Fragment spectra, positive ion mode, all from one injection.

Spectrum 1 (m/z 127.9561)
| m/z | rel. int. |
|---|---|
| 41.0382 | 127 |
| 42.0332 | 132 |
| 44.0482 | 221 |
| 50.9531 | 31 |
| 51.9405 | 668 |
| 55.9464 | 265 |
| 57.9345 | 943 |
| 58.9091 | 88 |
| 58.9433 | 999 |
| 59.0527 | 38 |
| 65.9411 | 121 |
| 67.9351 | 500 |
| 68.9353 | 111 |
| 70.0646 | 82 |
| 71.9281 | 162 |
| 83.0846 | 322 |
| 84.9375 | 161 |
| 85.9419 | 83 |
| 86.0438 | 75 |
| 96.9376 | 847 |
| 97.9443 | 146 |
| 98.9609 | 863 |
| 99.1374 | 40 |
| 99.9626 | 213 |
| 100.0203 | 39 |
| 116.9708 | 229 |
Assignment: Likely inorganic or metal-containing ion. (p = 0.80). Eluted at 6168 s.

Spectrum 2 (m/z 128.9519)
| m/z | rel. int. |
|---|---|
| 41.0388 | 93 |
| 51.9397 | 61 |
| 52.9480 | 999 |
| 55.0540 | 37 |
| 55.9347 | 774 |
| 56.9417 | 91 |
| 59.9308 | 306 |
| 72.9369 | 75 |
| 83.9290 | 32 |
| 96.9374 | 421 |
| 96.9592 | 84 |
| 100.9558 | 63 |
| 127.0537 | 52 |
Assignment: Likely inorganic or metal-containing ion. (p = 0.80). Eluted at 6112 s.

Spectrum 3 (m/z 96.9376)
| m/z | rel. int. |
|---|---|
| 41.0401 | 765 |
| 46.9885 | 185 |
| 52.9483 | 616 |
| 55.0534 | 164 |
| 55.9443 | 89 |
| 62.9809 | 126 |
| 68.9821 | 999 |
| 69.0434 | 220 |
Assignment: Neutral losses: CO2 to 52.9483. Eluted at 6108 s.

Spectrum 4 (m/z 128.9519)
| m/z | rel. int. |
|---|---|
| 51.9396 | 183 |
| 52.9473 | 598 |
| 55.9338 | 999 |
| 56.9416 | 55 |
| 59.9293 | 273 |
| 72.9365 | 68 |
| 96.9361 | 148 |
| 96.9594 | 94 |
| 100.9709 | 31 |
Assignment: Likely inorganic or metal-containing ion. (p = 0.80). Eluted at 6147 s.

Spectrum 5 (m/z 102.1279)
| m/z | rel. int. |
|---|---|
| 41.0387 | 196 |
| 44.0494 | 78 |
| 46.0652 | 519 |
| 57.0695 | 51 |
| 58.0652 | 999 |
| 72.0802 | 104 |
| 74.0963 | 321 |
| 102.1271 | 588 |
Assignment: Tentatively Triethylamine, CCN(CC)CC or a related isomer (C6H15N, [M+H]+). Likely class: Organonitrogen compounds. (p = 0.50). Eluted at 6183 s.
Fragment ions: 41.0387 = C3H5+ (C3H11N lost); 44.0494 = C2H6N+ (C4H10 lost); 46.0652 = C2H8N+ (C4H8 lost); 57.0695 = C4H9+ (C2H7N lost); 58.0652 = C3H8N+ (C3H8 lost); 72.0802 = C4H10N+ (C2H6 lost); 74.0963 = C4H12N+ (C2H4 lost); 102.1271 = C6H16N+ (precursor)
Candidates for C6H15N [M+H]+, with the chance of each: Triethylamine, CCN(CC)CC: 47%; other: 53%

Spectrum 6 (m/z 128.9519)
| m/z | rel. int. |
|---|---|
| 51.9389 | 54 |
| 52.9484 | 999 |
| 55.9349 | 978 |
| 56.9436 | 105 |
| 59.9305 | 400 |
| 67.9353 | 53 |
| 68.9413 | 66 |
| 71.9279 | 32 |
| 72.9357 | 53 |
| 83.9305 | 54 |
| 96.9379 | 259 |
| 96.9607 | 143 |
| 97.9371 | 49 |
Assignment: Likely inorganic or metal-containing ion. (p = 0.80). Eluted at 6185 s.

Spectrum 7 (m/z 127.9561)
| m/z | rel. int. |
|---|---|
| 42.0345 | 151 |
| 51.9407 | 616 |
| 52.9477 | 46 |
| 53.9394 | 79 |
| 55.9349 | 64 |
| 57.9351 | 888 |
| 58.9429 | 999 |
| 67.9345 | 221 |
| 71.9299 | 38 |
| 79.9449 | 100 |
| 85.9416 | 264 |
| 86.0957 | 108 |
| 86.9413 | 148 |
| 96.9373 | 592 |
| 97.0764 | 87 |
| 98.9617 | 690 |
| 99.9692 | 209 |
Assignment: Likely inorganic or metal-containing ion. (p = 0.80). Eluted at 6133 s.

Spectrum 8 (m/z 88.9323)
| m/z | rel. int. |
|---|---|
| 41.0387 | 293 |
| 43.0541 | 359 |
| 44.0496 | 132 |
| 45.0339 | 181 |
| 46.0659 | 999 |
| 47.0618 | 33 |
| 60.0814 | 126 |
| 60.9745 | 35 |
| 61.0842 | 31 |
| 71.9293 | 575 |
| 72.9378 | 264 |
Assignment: Likely iron adduct ion: FeHO2+. (p = 0.97). Eluted at 6099 s.

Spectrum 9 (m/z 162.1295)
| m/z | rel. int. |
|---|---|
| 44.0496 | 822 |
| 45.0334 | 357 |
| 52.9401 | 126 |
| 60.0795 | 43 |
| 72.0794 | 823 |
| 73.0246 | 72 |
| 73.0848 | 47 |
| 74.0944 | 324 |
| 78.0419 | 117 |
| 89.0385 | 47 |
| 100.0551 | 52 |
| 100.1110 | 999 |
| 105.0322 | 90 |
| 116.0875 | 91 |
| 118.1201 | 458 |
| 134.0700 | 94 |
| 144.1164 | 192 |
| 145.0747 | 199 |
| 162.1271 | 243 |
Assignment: Fragments with one fitting formula: 100.1110 C6H14N+, 44.0496 C2H6N+. Eluted at 6116 s.

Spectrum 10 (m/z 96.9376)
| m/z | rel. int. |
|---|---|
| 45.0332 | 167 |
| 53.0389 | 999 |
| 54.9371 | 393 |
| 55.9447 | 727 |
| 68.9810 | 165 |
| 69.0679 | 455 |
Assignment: Unknown. Eluted at 6145 s.

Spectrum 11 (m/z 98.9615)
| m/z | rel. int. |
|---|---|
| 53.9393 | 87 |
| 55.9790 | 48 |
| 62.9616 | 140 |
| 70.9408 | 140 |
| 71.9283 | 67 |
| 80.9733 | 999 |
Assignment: Likely inorganic or metal-containing ion. (p = 0.80). Eluted at 6146 s.

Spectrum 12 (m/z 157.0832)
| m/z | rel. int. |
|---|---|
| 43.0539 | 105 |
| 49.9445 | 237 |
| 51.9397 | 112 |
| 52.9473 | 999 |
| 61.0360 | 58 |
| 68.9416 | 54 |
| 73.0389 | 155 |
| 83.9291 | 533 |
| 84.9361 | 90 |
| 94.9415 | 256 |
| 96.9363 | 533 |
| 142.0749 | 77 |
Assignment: Likely inorganic or metal-containing ion. (p = 0.80). Eluted at 6116 s.

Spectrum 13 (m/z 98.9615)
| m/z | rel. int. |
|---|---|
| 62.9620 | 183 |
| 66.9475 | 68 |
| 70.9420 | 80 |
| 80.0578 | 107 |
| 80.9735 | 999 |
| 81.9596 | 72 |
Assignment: Likely inorganic or metal-containing ion. (p = 0.80). Eluted at 6182 s.

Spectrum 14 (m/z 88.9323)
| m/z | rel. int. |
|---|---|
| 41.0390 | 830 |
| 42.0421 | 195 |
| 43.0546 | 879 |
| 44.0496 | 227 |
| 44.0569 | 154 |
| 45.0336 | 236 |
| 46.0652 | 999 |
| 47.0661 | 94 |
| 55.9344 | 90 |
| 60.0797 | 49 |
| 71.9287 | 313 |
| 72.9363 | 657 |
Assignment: Likely iron adduct ion: FeHO2+. (p = 0.97). Eluted at 6170 s.

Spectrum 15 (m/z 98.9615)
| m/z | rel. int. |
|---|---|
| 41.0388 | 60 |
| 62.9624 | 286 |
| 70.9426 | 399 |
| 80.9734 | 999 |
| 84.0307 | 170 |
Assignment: Likely inorganic or metal-containing ion. (p = 0.80). Eluted at 6113 s.

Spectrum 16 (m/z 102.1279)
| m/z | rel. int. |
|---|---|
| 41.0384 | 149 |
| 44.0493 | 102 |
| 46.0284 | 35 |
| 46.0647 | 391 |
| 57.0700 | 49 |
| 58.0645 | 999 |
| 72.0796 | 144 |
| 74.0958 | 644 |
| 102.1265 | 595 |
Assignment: Tentatively Triethylamine, CCN(CC)CC or a related isomer (C6H15N, [M+H]+). Likely class: Organonitrogen compounds. (p = 0.50). Eluted at 6148 s.
Fragment ions: 41.0384 = C3H5+ (C3H11N lost); 44.0493 = C2H6N+ (C4H10 lost); 46.0647 = C2H8N+ (C4H8 lost); 57.0700 = C4H9+ (C2H7N lost); 58.0645 = C3H8N+ (C3H8 lost); 74.0958 = C4H12N+ (C2H4 lost); 102.1265 = C6H16N+ (precursor)
Candidates for C6H15N [M+H]+, with the chance of each: Triethylamine, CCN(CC)CC: 48%; other: 52%

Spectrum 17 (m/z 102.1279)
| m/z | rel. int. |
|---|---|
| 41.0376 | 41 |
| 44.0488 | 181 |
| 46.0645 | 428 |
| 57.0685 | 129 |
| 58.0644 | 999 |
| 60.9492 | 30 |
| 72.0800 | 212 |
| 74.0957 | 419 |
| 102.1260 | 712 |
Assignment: Neutral losses: C2H4 to 74.0957, C4H8 to 46.0645. Tentative formulas, best first: C6H16N+ (68% of fragment height). The first would be C6H15N as [M+H]+. Under C6H16N+: peaks explained: 74.0957 C4H12N+, 72.0800 C4H10N+, 58.0644 C3H8N+, 46.0645 C2H8N+, 44.0488 C2H6N+, 41.0376 C3H5+. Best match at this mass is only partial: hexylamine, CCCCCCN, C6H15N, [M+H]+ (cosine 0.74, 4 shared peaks). Eluted at 6117 s.

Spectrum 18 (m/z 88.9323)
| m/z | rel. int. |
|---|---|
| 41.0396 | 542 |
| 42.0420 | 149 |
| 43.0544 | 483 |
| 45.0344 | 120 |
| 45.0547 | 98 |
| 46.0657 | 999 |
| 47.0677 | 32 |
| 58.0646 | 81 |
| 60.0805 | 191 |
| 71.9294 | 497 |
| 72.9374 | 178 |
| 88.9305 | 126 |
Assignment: Likely iron adduct ion: FeHO2+. (p = 0.97). Eluted at 6135 s.

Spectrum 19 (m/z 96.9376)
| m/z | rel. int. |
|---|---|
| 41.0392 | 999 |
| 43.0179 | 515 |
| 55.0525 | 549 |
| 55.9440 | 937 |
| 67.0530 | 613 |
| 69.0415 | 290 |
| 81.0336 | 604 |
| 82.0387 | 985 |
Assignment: Unknown. Eluted at 6177 s.

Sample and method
Organism or sample type: Homo sapiens
Mass spectrometer: 6545 Q-TOF LC/MS
Study: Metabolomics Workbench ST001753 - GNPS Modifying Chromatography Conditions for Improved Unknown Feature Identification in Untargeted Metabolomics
